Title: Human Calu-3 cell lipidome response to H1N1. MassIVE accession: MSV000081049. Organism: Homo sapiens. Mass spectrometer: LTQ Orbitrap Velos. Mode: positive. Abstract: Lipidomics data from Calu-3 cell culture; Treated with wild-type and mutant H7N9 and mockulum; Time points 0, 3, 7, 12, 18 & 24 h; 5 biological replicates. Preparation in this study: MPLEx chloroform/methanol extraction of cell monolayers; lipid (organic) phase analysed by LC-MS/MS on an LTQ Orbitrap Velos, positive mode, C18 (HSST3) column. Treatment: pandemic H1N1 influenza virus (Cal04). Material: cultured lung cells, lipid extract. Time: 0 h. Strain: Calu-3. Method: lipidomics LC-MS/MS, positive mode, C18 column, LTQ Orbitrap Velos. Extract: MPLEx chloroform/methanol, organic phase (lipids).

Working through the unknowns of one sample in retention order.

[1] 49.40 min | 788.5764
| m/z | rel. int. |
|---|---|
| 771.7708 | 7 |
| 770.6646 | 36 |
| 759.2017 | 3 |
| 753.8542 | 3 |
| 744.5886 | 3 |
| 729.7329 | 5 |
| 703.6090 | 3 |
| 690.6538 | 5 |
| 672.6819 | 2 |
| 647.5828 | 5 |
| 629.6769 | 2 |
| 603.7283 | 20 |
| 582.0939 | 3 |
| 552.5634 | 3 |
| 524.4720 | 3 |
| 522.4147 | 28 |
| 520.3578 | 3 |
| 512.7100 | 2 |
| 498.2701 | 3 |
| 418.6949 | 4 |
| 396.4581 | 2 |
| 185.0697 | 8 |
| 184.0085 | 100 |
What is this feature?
Ion formula probably C43H83NO9P+. A better scan would help confirm this.

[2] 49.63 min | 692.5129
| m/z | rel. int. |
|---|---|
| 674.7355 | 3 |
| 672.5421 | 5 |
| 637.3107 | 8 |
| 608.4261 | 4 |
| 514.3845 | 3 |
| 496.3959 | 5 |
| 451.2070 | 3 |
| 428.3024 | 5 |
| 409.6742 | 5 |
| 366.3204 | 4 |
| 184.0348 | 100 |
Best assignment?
Ranked ion formulas (unconfirmed): C37H74NO8S+, score 0.41.

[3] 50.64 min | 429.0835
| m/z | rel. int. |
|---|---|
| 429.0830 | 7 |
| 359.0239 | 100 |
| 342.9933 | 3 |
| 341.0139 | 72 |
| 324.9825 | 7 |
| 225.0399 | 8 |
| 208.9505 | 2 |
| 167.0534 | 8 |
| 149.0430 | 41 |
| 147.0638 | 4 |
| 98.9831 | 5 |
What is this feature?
Likely magnesium adduct ion: MgC18H19N3O6S+. (p = 0.51)

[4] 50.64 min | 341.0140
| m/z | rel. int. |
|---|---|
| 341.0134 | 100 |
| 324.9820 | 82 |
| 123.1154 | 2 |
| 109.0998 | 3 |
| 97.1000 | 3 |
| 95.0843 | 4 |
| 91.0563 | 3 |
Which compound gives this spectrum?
Ranked ion formulas (unconfirmed): C13H9O11+, score 0.56.

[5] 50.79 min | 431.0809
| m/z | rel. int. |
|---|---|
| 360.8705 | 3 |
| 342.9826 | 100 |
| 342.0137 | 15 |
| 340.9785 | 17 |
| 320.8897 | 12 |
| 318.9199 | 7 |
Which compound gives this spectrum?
Likely inorganic or metal-containing ion. (p = 0.65)

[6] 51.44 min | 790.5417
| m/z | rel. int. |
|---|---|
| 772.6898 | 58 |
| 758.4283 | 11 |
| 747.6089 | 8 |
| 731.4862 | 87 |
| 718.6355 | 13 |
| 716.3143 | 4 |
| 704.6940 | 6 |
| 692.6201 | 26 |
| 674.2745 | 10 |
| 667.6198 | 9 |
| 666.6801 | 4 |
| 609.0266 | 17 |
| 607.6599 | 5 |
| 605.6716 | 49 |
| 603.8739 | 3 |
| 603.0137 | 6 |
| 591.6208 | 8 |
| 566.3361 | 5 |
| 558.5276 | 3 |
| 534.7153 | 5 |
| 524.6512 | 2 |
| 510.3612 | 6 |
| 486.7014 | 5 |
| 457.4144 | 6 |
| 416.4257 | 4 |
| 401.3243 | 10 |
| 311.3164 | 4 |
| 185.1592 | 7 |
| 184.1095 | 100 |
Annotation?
Ion formula probably C45H77NO8P+.
Peaks: 184.1095 C6H19NO3P+ | 401.3243 C23H45O5+ | 731.4862 C42H70NO7P+•

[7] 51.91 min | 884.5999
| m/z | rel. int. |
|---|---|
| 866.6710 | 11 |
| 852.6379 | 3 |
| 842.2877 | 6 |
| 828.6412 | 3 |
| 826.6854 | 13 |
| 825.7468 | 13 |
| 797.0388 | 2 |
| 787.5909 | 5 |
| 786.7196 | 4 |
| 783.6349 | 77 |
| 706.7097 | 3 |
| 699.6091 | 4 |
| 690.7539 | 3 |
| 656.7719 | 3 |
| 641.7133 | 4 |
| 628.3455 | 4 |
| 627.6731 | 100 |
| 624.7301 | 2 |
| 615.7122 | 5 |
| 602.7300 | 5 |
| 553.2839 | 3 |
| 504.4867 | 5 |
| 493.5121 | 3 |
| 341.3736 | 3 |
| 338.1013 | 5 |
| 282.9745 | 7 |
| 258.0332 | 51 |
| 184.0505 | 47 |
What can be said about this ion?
Ion formula probably C48H87NO11P+. A better scan would help confirm this.

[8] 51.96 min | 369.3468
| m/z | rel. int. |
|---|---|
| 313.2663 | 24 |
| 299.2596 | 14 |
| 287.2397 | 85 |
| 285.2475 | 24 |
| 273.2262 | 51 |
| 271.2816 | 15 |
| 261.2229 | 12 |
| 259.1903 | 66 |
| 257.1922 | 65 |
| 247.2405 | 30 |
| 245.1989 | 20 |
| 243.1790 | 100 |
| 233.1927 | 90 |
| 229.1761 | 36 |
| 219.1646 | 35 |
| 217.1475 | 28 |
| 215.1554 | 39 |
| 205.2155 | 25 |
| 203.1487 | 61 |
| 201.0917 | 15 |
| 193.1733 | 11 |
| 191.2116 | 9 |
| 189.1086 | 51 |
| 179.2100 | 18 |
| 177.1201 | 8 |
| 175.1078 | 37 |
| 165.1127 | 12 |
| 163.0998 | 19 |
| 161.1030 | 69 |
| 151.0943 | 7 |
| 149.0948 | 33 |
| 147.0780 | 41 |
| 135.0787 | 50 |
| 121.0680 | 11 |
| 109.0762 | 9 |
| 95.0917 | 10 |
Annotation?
Small ions: 109.0762 C6H9N2+.

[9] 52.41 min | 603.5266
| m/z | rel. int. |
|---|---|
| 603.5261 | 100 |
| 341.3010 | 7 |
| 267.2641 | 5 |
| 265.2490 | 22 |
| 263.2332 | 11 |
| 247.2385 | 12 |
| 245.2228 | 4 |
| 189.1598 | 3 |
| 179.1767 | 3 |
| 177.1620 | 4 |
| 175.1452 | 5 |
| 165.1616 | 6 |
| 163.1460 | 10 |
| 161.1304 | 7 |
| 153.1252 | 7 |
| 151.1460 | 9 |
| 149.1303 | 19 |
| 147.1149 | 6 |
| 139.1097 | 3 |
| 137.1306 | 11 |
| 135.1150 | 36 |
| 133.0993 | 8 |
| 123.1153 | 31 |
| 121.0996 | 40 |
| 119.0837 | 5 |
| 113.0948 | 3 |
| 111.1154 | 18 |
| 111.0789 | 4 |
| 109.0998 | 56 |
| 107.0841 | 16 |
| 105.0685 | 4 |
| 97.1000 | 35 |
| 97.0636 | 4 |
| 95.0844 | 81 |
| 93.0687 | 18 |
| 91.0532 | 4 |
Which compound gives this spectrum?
Ion formula probably C39H69O4+. What was isolated is the M+2 isotope of that ion.

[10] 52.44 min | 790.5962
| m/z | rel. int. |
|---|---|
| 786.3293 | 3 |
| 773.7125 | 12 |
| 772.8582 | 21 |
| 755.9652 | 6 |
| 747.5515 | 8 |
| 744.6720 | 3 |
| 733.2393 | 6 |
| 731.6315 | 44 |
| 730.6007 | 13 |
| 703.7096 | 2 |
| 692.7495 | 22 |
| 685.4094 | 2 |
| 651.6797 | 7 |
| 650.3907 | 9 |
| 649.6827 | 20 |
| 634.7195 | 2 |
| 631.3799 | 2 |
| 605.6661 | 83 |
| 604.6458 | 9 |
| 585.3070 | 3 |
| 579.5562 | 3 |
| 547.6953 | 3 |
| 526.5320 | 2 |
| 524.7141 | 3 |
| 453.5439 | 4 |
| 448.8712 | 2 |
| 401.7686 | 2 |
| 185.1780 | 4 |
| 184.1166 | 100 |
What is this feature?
Ion formula probably C43H85NO9P+. A better scan would help confirm this. Some main peaks are unassigned, so the spectrum may be mixed.

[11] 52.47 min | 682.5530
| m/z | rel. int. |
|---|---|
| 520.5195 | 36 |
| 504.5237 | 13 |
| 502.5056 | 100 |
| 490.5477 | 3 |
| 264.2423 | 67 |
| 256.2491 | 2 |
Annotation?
Likely inorganic or metal-containing ion. A better scan would help confirm this. (p = 0.78)

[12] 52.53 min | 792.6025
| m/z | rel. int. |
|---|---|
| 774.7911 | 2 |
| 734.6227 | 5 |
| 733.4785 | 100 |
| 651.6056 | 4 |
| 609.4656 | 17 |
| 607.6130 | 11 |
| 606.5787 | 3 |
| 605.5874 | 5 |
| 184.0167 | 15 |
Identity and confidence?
Ion formula probably C43H85NO9P+. What was isolated is the M+2 isotope of that ion.

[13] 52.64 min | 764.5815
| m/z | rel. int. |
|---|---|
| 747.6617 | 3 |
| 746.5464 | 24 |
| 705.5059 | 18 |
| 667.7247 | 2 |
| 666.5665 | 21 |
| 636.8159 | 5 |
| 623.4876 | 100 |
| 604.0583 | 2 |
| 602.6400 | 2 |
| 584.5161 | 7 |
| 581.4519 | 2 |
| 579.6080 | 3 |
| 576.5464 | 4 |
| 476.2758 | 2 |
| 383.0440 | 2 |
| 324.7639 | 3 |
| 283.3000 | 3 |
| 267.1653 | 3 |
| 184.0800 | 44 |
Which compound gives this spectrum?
Tentatively the lipid PS O-35:0 (C41H82NO9P, [M+H]+). A better scan would help confirm this. (p = 0.68).
Peaks: 576.5464 C34H75NO3P+ | 584.5161 C35H71NO3P+ | 666.5665 C40H76NO6+ (loss of CH7O3P) | 705.5059 C38H74O9P+ (loss of C3H9N)

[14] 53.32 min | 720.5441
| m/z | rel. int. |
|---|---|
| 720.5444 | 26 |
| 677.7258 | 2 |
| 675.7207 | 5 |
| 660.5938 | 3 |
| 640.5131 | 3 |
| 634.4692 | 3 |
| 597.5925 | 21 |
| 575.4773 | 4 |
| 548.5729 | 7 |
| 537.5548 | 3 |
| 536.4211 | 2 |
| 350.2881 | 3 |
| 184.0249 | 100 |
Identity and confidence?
Ion formula probably C42H74NO8+.
Peaks: 184.0249 C7H6NO5+ | 720.5444 C42H74NO8+ (precursor)

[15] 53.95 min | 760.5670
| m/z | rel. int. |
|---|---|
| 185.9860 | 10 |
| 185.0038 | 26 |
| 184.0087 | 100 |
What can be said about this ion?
Ion formula probably C42H81NO8P+. What was isolated is the M+2 isotope of that ion.

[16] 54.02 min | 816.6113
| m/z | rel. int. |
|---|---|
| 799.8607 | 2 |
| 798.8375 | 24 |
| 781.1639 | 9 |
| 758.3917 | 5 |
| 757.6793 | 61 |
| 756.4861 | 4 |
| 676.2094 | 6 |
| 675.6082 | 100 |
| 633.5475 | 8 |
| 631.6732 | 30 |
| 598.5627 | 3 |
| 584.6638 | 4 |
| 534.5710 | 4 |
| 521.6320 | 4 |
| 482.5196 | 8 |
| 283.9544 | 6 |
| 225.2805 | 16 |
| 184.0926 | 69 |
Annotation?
Ion formula probably C45H87NO9P+. A better scan would help confirm this.
